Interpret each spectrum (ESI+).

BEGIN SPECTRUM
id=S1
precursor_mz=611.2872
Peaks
	523.2668=224
	524.2745=173
	533.2535=2227
	534.2576=1044
	535.2579=284
	551.2655=521
	552.2716=223
	565.2784=224 <C31H42NaO8+ (CH2O2 lost)>
	566.2864=184
	593.2747=1206 <C32H42NaO9+ (H2O lost)>
	594.2782=564
	609.2719=152
	609.3966=715
	611.2866=10000 <C32H44NaO10+ precursor>
END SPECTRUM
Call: Tentative composition C32H44NaO10+. This scan alone may not settle the call. Observed at 6.0 min.

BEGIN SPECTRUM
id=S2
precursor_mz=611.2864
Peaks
	461.2282=122
	523.2675=263
	524.2748=338
	533.2524=1870
	534.2569=984
	535.2609=232
	551.2634=854
	552.2664=344
	561.2478=159
	565.2792=344 <C31H42NaO8+ (CH2O2 lost)>
	566.2830=142
	593.2756=418 <C32H42NaO9+ (H2O lost)>
	594.2772=181
	611.2861=10000 <C32H44NaO10+ precursor>
END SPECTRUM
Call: Tentative composition C32H44NaO10+. This scan alone may not settle the call. Observed at 5.7 min.

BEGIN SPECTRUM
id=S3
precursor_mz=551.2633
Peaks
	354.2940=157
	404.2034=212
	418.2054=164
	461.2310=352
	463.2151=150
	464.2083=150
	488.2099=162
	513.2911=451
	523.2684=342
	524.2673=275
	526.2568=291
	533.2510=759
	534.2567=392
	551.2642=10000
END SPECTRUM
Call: Precursor loses H2O to 533.2510. No formula scored well. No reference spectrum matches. Observed at 6.0 min.

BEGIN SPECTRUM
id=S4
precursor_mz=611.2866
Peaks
	461.2314=216
	522.2591=357
	523.2627=321 <C29H40NaO7+ (C3H4O3 lost)>
	524.2781=331
	533.2537=1470
	534.2561=1149
	551.2660=861 <C32H39O8+ (H5NaO2 lost)>
	552.2689=344
	565.2786=360 <C31H42NaO8+ (CH2O2 lost)>
	566.2833=263
	593.2756=566 <C32H42NaO9+ (H2O lost)>
	608.4134=224
	609.2706=428
	611.2865=10000 <C32H44NaO10+ precursor>
END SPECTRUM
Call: Tentative composition C32H44NaO10+. This scan alone may not settle the call. Observed at 5.8 min.

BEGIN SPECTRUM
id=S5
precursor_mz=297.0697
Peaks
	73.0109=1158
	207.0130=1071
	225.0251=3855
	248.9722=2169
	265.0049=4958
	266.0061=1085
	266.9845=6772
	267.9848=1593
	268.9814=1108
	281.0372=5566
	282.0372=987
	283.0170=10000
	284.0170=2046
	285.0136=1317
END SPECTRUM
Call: Reads as metal adduct ion. Observed at 6.4 min.

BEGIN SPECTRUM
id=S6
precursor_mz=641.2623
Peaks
	194.9860=1771
	494.1909=1503 <C26H28N3O7+ (C9H9NO lost)>
	505.2177=1503 <C30H33O7+ (C5H4N4O lost)>
	523.2288=1653
	523.2658=2164
	540.2333=5840
	541.2358=2852
	567.2185=3049 <C32H31N4O6+ (C3H6O2 lost)>
	568.2297=4038 <C34H34NO7+ (CH3N3O lost)>
	581.2752=2671
	582.2830=1464
	597.2678=2159 <C34H37N4O6+ (CO2 lost)>
	623.2491=2793 <C35H35N4O7+ (H2O lost)>
	641.2601=10000 <C35H37N4O8+ precursor>
END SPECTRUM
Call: Ion C35H37N4O8+, likely [M+H]+ of C35H36N4O8; structure open. This scan alone may not settle the call. Observed at 6.2 min.

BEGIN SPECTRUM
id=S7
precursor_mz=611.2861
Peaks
	461.2295=142
	523.2660=153
	524.2738=193
	533.2527=2433
	534.2567=1084
	535.2616=283
	551.2650=604
	552.2661=266
	561.2489=136
	565.2810=283 <C31H42NaO8+ (CH2O2 lost)>
	593.2752=1143 <C32H42NaO9+ (H2O lost)>
	594.2776=487
	609.3986=285
	611.2862=10000 <C32H44NaO10+ precursor>
END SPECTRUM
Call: Tentative composition C32H44NaO10+. This scan alone may not settle the call. Observed at 6.0 min.

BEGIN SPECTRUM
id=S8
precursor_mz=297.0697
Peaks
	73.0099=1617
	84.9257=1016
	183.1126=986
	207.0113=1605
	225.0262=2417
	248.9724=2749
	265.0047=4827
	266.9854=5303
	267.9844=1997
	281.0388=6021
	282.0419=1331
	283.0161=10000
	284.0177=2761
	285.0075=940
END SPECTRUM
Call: Reads as metal adduct ion. Observed at 5.6 min.

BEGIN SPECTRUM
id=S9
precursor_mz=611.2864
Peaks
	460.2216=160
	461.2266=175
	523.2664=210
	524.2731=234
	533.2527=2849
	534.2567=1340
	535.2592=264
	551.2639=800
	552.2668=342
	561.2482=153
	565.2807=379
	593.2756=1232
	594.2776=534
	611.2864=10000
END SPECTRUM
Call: No formula scored well. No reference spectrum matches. Observed at 6.0 min.

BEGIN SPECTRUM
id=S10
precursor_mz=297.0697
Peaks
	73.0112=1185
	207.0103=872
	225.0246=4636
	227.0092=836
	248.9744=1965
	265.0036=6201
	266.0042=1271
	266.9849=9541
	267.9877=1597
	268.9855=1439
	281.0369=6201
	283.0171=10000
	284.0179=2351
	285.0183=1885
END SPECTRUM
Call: Reads as metal adduct ion. Observed at 5.6 min.

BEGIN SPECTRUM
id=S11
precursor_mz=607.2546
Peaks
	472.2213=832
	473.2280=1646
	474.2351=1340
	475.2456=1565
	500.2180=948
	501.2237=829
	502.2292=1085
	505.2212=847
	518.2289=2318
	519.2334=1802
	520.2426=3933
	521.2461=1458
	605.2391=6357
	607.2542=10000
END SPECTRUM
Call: Ranked ion formulas (unconfirmed): C27H44O13P+ (100% of fragment height); C32H40NaO10+ (96% of fragment height). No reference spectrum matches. Observed at 5.9 min.

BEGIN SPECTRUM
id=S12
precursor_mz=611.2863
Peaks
	495.2661=154
	523.2664=311
	524.2737=370
	533.2520=2091
	534.2570=998
	535.2621=270
	551.2626=945
	552.2668=421
	561.2488=171
	565.2796=383 <C31H42NaO8+ (CH2O2 lost)>
	566.2831=162
	593.2745=468 <C32H42NaO9+ (H2O lost)>
	594.2787=223
	611.2860=10000 <C32H44NaO10+ precursor>
END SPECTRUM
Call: Tentative composition C32H44NaO10+. This scan alone may not settle the call. Observed at 5.7 min.

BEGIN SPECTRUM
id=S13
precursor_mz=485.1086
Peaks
	223.0465=133
	224.0471=105
	225.0352=142 <C8H10NaO6+>
	226.0272=144
	227.0232=174
	251.0267=241
	252.0215=92
	283.0333=101
	299.0511=115 <C14H12NaO6+ (C8H10O5 lost)>
	300.0521=75
	301.0461=221 <C17H10NaO4+ (C5H12O7 lost)>
	302.0498=69
	357.0564=56 <C16H14NaO8+ (C6H8O3 lost)>
	485.1081=10000 <C22H22NaO11+ precursor>
END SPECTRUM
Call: Tentative composition C22H22NaO11+. This scan alone may not settle the call. Observed at 6.4 min.

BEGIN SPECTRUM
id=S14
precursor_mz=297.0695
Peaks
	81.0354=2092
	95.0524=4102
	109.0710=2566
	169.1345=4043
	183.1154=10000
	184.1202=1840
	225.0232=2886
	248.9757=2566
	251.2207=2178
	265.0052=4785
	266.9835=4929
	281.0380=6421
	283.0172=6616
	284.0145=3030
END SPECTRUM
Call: Reads as metal adduct ion. This scan alone may not settle the call. Observed at 5.6 min.

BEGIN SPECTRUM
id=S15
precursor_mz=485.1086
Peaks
	223.0461=162 <C7H11O8+>
	224.0458=87
	225.0268=217
	226.0264=107
	227.0237=228
	251.0266=481
	252.0216=233
	253.0170=99
	261.0230=162
	283.0344=92
	299.0501=161 <C14H12NaO6+ (C8H10O5 lost)>
	300.0495=117
	301.0460=283 <C17H10NaO4+ (C5H12O7 lost)>
	485.1085=10000 <C22H22NaO11+ precursor>
END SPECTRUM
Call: Tentative composition C22H22NaO11+. This scan alone may not settle the call. Observed at 6.4 min.

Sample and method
Organism: Rivulariaceae (cyanobacteria)
Instrument: maXis
Preparation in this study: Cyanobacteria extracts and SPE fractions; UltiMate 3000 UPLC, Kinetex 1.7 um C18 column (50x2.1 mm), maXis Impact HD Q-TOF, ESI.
Method: C18 reversed phase LC-MS/MS, maXis Q-TOF, ESI
Study: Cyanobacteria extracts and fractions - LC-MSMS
